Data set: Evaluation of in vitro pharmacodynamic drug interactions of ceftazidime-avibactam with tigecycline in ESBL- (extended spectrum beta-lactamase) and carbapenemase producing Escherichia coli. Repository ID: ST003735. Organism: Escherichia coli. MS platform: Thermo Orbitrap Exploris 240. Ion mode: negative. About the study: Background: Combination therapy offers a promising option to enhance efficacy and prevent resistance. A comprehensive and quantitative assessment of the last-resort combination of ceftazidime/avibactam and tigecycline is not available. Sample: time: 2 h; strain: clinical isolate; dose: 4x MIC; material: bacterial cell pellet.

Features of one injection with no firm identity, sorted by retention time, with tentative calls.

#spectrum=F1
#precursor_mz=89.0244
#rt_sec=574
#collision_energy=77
43.019=45 "C2H3O-";
44.275=9;
71.098=9;
72.384=9;
89.025=100 "C3H5O3- precursor"
$$$$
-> Ion formula C3H5O3-; adduct and structure open. A better scan would help confirm this.

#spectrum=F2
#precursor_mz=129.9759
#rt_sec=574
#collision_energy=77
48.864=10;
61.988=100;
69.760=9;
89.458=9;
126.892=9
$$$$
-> Probably not a sample metabolite as such: salt cluster ion, CHNO5Na-. A better scan would help confirm this.

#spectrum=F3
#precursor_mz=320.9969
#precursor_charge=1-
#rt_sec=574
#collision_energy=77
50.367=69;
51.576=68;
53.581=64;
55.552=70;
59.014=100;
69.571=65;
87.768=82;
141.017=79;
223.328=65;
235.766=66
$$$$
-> Probably not a sample metabolite as such: salt cluster ion, C8H12O8Na2K-. A better scan would help confirm this.

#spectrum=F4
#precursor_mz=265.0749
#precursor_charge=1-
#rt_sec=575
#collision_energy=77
57.517=19;
59.014=100 "C2H3O2-";
64.784=15;
72.746=20;
139.907=16
$$$$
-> Ion formula probably C10H17O6S-. A better scan would help confirm this.

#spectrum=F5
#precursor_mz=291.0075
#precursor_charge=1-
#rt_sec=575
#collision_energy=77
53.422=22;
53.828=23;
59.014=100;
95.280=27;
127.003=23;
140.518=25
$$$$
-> Ion formula C7H14Cl2N2O4P-; adduct and structure open. A better scan would help confirm this.

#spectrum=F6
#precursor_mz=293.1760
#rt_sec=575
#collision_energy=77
112.649=18;
130.443=13;
189.317=15;
220.147=49 "C14H20O2-•";
221.155=100 "C14H21O2-";
236.105=72 "C13H16O4-•"
$$$$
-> Likely formula C17H26O4 ([M-H]-, ion C17H25O4-).
Structure candidates for C17H26O4 [M-H]-, most likely first: 0.37 CC(C)(C)C1=CC(O)(CCC(=O)O)C=C(C(C)(C)C)C1=O; 0.04 CCOC(=O)C1=CC(O)(C(C)(C)C)C(=O)C(C(C)(C)C)=C1; 0.04 (3,5-ditert-butyl-4-hydroxyphenyl) 3-hydroxypropanoate, CC(C)(C)c1cc(OC(=O)CCO)cc(C(C)(C)C)c1O; 0.55 other

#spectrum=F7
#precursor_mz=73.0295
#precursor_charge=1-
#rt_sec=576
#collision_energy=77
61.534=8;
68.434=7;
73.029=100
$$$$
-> Ion formula C3H5O2-; adduct and structure open. A better scan would help confirm this.

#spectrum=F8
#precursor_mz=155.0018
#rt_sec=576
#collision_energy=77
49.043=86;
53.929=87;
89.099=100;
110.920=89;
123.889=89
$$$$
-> Ion formula probably C3H7O5S-. A better scan would help confirm this. Much of the strong signal is not assigned to this ion.
